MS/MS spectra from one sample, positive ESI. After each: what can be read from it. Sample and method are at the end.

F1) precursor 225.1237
peak_list = [(165.0551, 100, "C9H9O3+ (C2H8N2 lost)"), (93.0701, 94, "C7H9+"), (90.9768, 87), (161.1076, 86, "C10H13N2+ (CH2O2 + H2O lost)"), (134.0967, 70, "C9H12N+ (C2H5NO3 lost)"), (121.0649, 44, "C8H9O+"), (58.0657, 35, "C3H8N+"), (79.0546, 24, "C6H7+"), (86.0966, 23, "C5H12N+"), (60.0813, 22, "C3H10N+"), (87.0442, 20, "C4H7O2+"), (166.0583, 19), (197.1288, 19, "C10H17N2O2+ (CO lost)"), (91.0543, 17, "C7H7+"), (122.0683, 14), (225.1224, 12, "precursor"), (105.0337, 10, "C7H5O+"), (179.1178, 10, "C10H15N2O+ (CH2O2 lost)"), (84.0809, 10, "C5H10N+"), (94.0734, 9), (84.0446, 9, "C4H6NO+"), (156.9750, 9)]
Assignment: Ion formula C11H17N2O3+; adduct and structure open. A better scan would help confirm this. Confidence 0.96. Eluted at 1.2 min.

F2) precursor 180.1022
peak_list = [(120.0810, 100, "C8H10N+ phenylalanine immonium"), (111.9685, 77), (105.0337, 51, "C7H5O+ (C3H9NO lost)"), (112.9670, 23), (108.0445, 21, "C6H6NO+ (C4H8O lost)"), (180.1022, 20, "precursor"), (123.0442, 15, "C7H7O2+ (C3H7N lost)"), (139.9634, 14), (129.9792, 13), (121.0650, 12, "C8H9O+ (C2H5NO lost)"), (152.0709, 12, "C8H10NO2+ (C2H4 lost)"), (79.0546, 12, "C6H7+ (piece *c1ccccc1)"), (157.9742, 11), (134.0602, 9, "C8H8NO+ (C2H6O lost)"), (121.0844, 9), (140.9618, 8), (70.9422, 8), (73.0288, 7, "C3H5O2+"), (123.0807, 7, "C8H11O+ (C2H3NO lost)"), (96.9719, 6), (163.0756, 6, "C10H11O2+ (NH3 lost)"), (69.0452, 6)]
Assignment: Likely Methyl l-phenylalaninate, COC(=O)C(N)Cc1ccccc1 (C10H13NO2, [M+H]+). Confidence 0.89. Eluted at 1.4 min.
Candidates for C10H13NO2 [M+H]+, with the chance of each: Methyl l-phenylalaninate, COC(=O)C(N)Cc1ccccc1, p=0.89; not listed, p=0.11

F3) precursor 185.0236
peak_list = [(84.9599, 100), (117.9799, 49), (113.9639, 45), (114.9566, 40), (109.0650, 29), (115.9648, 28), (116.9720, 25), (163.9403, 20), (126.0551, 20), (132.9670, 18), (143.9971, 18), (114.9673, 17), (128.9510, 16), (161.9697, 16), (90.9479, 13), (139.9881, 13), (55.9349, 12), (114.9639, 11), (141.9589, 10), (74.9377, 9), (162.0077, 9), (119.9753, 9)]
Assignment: Likely inorganic or metal-containing ion. Confidence 0.80. Eluted at 1.5 min.

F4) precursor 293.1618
peak_list = [(147.0444, 100, "C9H7O2+"), (120.0810, 85, "C8H10N+"), (166.0864, 56, "C9H12NO2+"), (293.1620, 48, "precursor"), (90.9768, 28), (84.0446, 25, "C4H6NO+"), (275.1508, 22, "C14H19N4O2+ (H2O lost)"), (85.0287, 18, "C4H5O2+"), (148.0475, 15), (112.0871, 14, "C5H10N3+"), (129.1139, 10, "C5H13N4+"), (158.9642, 10), (186.0914, 8, "C12H12NO+"), (144.0809, 8, "C10H10N+"), (113.0712, 8, "C5H9N2O+"), (85.0564, 8), (70.0657, 8, "C4H8N+"), (165.8714, 6), (77.0032, 6), (54.9448, 6), (79.9225, 6)]
Assignment: Likely formula C14H20N4O3 ([M+H]+, ion C14H21N4O3+). Confidence 0.79. Eluted at 1.6 min.
Candidates for C14H20N4O3 [M+H]+, with the chance of each: N=C(N)NCC(O)CCNC(=O)C=Cc1ccc(O)cc1, p=0.44; NC(N)=NCCC(O)CNC(=O)C=Cc1ccc(O)cc1, p=0.09; not listed, p=0.47

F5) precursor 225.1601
peak_list = [(90.9768, 100), (121.0650, 91, "C8H9O+"), (180.1021, 41, "C10H14NO2+ (C2H7N lost)"), (165.0550, 39), (93.0701, 35, "C7H9+"), (138.0917, 26, "C8H12NO+ (C4H9NO lost)"), (122.0684, 16), (79.0546, 16, "C6H7+"), (166.0582, 16), (60.0813, 15, "C3H10N+"), (58.0657, 14, "C3H8N+"), (87.0442, 13, "C4H7O2+"), (158.9643, 12), (105.0337, 9, "C7H5O+"), (94.0734, 9), (91.0544, 7, "C7H7+"), (121.1009, 6, "C9H13+"), (95.0491, 6, "C6H7O+"), (181.1057, 5), (161.9694, 5), (104.0178, 5)]
Assignment: Likely formula C12H17NO2 ([M+NH4]+, ion C12H21N2O2+). Confidence 0.83. Eluted at 1.7 min.

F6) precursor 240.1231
peak_list = [(105.0337, 100, "C7H5O+"), (120.0810, 72, "C8H10N+"), (163.0757, 62, "C10H11O2+ (C2H7NO2 lost)"), (240.1235, 59, "precursor"), (149.0600, 53, "C9H9O2+ (C3H9NO2 lost)"), (101.0599, 41, "C5H9O2+"), (59.0497, 34, "C3H7O+"), (176.1074, 31, "C11H14NO+ (CH2O2 + H2O lost)"), (222.1129, 21, "C12H16NO3+ (H2O lost)"), (212.1281, 18, "C11H18NO3+ (CO lost)"), (137.0601, 16, "C8H9O2+"), (158.0965, 14, "C11H12N+ (CH6O4 lost)"), (194.1178, 12, "C11H16NO2+ (CH2O2 lost)"), (181.0498, 12, "C9H9O4+ (C3H9N lost)"), (106.0371, 11), (89.0599, 11, "C4H9O2+"), (162.0913, 10, "C10H12NO+ (C2H6O3 lost)"), (148.0760, 10, "C9H10NO+ (C3H8O3 lost)"), (216.9507, 9), (60.0813, 9, "C3H10N+"), (164.0792, 8), (204.1023, 8, "C12H14NO2+ (2 H2O lost)")]
Assignment: Likely formula C12H17NO4 ([M+H]+, ion C12H18NO4+). A better scan would help confirm this. Confidence 0.72. Eluted at 1.8 min.

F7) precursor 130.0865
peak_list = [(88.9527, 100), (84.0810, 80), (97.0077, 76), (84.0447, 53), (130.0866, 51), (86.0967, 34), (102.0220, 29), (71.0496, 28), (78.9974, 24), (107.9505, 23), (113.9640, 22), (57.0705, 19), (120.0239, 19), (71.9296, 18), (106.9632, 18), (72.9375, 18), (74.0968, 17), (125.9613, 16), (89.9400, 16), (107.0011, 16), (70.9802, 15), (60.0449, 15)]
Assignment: Likely formula C6H11NO2 ([M+H]+, ion C6H12NO2+). Eluted at 1.8 min.

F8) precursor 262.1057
peak_list = [(262.1053, 100, "precursor"), (104.0530, 42), (188.0711, 38, "C11H10NO2+ (CH7NaO2 lost)"), (120.0809, 23, "C8H10N+"), (116.0708, 22, "C5H10NO2+"), (56.0501, 18, "C3H6N+"), (170.0602, 14, "C11H8NO+ (CH9NaO3 lost)"), (61.0112, 7), (208.0730, 7), (209.0812, 7, "C11H13O4+ (CH4NNa lost)"), (150.8170, 7), (216.1129, 6), (75.8766, 6), (164.9303, 6), (68.9618, 5), (51.9126, 5)]
Assignment: Ion formula probably C12H17NNaO4+. This ion alone may not settle the call. Confidence 0.70. Eluted at 1.8 min.

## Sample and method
Species: Mus musculus
Mass spectrometer: Q Exactive
Material: feces
Method: C18 positive mode DDA Q Exactive
Dataset: Maternal Infant Mouse Antibiotics
MassIVE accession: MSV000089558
